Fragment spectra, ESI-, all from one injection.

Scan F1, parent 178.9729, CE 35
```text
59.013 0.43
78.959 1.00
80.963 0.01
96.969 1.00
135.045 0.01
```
Reads as salt cluster ion (C2H5O6PNa-). (p = 0.96). Retention time: 548 s.

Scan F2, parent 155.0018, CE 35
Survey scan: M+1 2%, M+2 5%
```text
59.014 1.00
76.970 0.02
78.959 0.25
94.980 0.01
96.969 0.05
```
Likely inorganic or metal-containing ion. (p = 0.80). Retention time: 549 s.

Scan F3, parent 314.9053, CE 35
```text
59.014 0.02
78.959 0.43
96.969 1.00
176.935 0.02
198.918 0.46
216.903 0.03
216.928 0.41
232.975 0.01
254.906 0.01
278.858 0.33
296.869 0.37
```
Likely inorganic or metal-containing ion. (p = 0.80). Retention time: 540 s.

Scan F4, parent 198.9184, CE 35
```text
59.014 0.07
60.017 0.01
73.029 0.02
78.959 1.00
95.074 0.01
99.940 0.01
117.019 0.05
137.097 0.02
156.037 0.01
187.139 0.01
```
Not annotated. Retention time: 541 s.

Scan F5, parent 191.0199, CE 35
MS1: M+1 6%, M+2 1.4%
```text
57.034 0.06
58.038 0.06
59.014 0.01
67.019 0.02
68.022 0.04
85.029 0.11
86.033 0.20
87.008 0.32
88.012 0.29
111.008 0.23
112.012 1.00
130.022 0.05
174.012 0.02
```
Composition C6H7O7-; not identified further. Some main peaks are unassigned, so the spectrum may be mixed. Retention time: 540 s.

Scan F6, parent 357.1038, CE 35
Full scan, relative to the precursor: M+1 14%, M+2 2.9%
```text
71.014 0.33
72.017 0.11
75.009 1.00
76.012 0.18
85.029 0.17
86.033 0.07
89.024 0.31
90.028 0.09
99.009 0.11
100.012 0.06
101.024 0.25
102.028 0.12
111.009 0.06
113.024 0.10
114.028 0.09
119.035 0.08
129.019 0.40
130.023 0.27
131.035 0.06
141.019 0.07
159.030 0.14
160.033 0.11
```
[M-H]- of C12H22O12; probably Lactobionic acid, O=C(O)C(O)C(O)C(OC1OC(CO)C(O)C(O)C1O)C(O)CO or a near isomer. (p = 0.87). Retention time: 541 s.
Candidates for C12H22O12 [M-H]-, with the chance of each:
Lactobionic acid, O=C(O)C(O)C(O)C(OC1OC(CO)C(O)C(O)C1O)C(O)CO 31%
melibionic acid, O=C(O)C(O)C(O)C(O)C(O)COC1OC(CO)C(O)C(O)C1O 8%
O=C(O)C(O)C(O)C(OC1OC(O)C(CO)C(O)C1O)C(O)CO 4%
O=C(OC1(CO)OC(CO)C(O)C1O)C(O)C(O)C(O)C(O)CO 4%
O=C(O)C(O)C(O)C(O)C(CO)OC1OC(CO)C(O)C(O)C1O (in silico) 4%
none of these 49%
Peak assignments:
71.014 C3H3O2-
75.009 C2H3O3-
85.029 C4H5O2-
89.024 C3H5O3-
99.009 C4H3O3-
101.024 C4H5O3-
111.009 C5H3O3-
113.024 C5H5O3-
119.035 C4H7O4-
129.019 C5H5O4-
131.035 C5H7O4-
141.019 C6H5O4-
159.030 C6H7O5-

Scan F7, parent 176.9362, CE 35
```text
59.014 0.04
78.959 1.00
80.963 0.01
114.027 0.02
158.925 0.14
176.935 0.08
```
Neutral losses: H2O to 158.925, H3PO4 to 78.959. Retention time: 546 s.

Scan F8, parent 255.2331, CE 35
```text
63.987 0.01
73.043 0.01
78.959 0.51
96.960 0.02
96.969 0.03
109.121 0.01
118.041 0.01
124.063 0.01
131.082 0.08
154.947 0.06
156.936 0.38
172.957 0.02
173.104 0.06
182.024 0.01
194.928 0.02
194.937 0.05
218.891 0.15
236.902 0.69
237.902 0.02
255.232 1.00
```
Best ion formula, uncertain: C16H31O2-. Some main peaks are unassigned, so the spectrum may be mixed. The spectrum may be mixed. Retention time: 547 s.

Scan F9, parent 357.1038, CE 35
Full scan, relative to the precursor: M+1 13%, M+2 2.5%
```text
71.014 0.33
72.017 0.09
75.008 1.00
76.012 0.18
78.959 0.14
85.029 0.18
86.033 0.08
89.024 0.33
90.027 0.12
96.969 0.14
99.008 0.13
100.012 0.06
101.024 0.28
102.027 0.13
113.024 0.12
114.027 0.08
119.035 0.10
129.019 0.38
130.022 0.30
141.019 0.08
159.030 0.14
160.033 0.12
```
[M-H]- of C12H22O12; probably Lactobionic acid, O=C(O)C(O)C(O)C(OC1OC(CO)C(O)C(O)C1O)C(O)CO or a near isomer. (p = 0.87). Retention time: 550 s.
Candidates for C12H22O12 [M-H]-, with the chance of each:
Lactobionic acid, O=C(O)C(O)C(O)C(OC1OC(CO)C(O)C(O)C1O)C(O)CO 31%
melibionic acid, O=C(O)C(O)C(O)C(O)C(O)COC1OC(CO)C(O)C(O)C1O 8%
O=C(O)C(O)C(O)C(OC1OC(O)C(CO)C(O)C1O)C(O)CO 4%
O=C(OC1(CO)OC(CO)C(O)C1O)C(O)C(O)C(O)C(O)CO 4%
O=C(O)C(O)C(O)C(O)C(CO)OC1OC(CO)C(O)C(O)C1O (in silico) 4%
none of these 49%
Peak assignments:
71.014 C3H3O2-
75.008 C2H3O3-
85.029 C4H5O2-
89.024 C3H5O3-
99.008 C4H3O3-
101.024 C4H5O3-
113.024 C5H5O3-
119.035 C4H7O4-
129.019 C5H5O4-
141.019 C6H5O4-
159.030 C6H7O5-

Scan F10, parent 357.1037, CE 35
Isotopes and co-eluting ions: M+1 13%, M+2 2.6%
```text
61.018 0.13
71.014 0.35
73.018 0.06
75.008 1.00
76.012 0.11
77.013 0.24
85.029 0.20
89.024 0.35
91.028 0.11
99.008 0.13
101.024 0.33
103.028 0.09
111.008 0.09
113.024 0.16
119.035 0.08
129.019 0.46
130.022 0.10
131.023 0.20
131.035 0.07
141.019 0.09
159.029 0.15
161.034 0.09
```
[M-H]- of C12H22O12; probably Lactobionic acid, O=C(O)C(O)C(O)C(OC1OC(CO)C(O)C(O)C1O)C(O)CO or a near isomer. (p = 0.86). Retention time: 541 s.
Candidates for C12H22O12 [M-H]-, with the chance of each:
Lactobionic acid, O=C(O)C(O)C(O)C(OC1OC(CO)C(O)C(O)C1O)C(O)CO 31%
melibionic acid, O=C(O)C(O)C(O)C(O)C(O)COC1OC(CO)C(O)C(O)C1O 8%
O=C(O)C(O)C(O)C(OC1OC(O)C(CO)C(O)C1O)C(O)CO 4%
O=C(OC1(CO)OC(CO)C(O)C1O)C(O)C(O)C(O)C(O)CO 4%
O=C(O)C(O)C(O)C(O)C(CO)OC1OC(CO)C(O)C(O)C1O (in silico) 4%
none of these 49%
Peak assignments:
71.014 C3H3O2-
75.008 C2H3O3-
85.029 C4H5O2-
89.024 C3H5O3-
99.008 C4H3O3-
101.024 C4H5O3-
111.008 C5H3O3-
113.024 C5H5O3-
119.035 C4H7O4-
129.019 C5H5O4-
131.035 C5H7O4-
141.019 C6H5O4-
159.029 C6H7O5-

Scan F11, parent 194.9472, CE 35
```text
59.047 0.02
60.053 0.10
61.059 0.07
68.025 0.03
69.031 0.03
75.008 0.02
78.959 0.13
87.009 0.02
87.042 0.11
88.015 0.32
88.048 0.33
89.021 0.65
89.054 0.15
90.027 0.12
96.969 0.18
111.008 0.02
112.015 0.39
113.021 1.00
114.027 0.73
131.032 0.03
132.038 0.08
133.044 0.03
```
Likely inorganic or metal-containing ion. A better scan would help confirm this. (p = 0.77) The spectrum may be mixed. Retention time: 544 s.

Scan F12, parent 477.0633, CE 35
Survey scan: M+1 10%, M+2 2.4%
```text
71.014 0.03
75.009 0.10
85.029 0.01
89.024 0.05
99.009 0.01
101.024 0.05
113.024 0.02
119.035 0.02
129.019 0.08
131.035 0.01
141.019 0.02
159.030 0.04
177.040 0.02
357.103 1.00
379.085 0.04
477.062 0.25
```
Fragments with one fitting formula: 129.019 C5H5O4-, 75.009 C2H3O3-. Retention time: 546 s.

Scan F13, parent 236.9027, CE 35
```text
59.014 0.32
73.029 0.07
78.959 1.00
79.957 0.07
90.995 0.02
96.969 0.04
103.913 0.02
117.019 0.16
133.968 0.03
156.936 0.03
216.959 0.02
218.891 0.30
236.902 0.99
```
Likely inorganic or metal-containing ion. (p = 0.80). Retention time: 540 s.

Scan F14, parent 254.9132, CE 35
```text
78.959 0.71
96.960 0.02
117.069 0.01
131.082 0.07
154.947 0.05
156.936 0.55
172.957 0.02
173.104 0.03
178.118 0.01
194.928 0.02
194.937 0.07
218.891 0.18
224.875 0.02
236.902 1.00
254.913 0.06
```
Likely inorganic or metal-containing ion. (p = 0.80). Retention time: 549 s.

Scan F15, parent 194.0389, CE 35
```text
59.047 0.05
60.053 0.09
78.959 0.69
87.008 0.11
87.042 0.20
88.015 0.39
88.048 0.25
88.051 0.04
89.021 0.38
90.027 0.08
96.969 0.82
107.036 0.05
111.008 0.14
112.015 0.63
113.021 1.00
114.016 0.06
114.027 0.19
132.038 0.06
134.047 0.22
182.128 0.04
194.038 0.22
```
Fragments with one fitting formula: 134.047 C5H4N5-. Commonly read as 134.047 (deprotonated adenine), though other structures fit. Retention time: 548 s.

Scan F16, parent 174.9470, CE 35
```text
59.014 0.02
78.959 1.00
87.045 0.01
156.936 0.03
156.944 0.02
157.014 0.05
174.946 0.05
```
Likely inorganic or metal-containing ion. (p = 0.80). Retention time: 547 s.

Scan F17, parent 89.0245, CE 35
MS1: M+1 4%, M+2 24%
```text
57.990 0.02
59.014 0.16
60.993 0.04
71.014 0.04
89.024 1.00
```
Likely formula C3H6O3 ([M-H]-, ion C3H5O3-). (p = 0.88). Retention time: 546 s.
Candidates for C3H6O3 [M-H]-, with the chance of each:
3-hydroxypropionic acid, O=C(O)CCO 49%
Dihydroxyacetone, O=C(CO)CO 14%
oxetane-2,2-diol, OC1(O)CCO1 3%
none of these 34%
Peak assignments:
59.014 C2H3O2-
60.993 CHO3-
71.014 C3H3O2-
89.024 precursor

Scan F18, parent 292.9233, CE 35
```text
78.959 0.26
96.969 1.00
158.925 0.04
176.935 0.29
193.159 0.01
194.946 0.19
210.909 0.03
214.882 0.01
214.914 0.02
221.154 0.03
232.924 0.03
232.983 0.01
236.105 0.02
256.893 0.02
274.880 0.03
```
Likely inorganic or metal-containing ion. (p = 0.80). Retention time: 540 s.

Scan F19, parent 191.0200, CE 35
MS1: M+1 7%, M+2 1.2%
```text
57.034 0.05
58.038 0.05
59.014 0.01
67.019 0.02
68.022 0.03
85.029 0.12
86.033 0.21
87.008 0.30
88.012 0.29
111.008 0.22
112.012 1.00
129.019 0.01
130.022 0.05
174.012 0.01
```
Composition C6H7O7-; not identified further. Some main peaks are unassigned, so the spectrum may be mixed. Retention time: 545 s.

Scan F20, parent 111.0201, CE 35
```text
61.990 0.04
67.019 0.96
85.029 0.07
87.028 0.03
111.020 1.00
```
Likely formula C4H4N2O2 ([M-H]-, ion C4H3N2O2-). The spectrum may be mixed. Retention time: 546 s.

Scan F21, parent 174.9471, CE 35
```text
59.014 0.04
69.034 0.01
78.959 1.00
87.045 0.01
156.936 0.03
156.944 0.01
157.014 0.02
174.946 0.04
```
Likely inorganic or metal-containing ion. (p = 0.80). Retention time: 542 s.

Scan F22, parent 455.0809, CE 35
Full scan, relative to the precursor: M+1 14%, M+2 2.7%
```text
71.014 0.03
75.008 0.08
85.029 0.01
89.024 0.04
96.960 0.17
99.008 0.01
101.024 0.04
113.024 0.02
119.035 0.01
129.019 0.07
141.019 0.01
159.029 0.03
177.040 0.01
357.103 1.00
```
Best ion formula, uncertain: C12H24O16P-. (p = 0.58). Retention time: 546 s.
Peak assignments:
75.008 C2H3O3-
89.024 C3H5O3-
101.024 C4H5O3-
129.019 C5H5O4-
357.103 C12H21O12-

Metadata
Source: Homo sapiens
Mass spectrometer: Thermo Orbitrap Fusion Lumos Tribrid
This injection: material: pre-infusion CD19 CAR-T cells; method: HILIC negative mode; clinical group: leukemia; outcome: Long term responders; sample source: CAR-T cells
Data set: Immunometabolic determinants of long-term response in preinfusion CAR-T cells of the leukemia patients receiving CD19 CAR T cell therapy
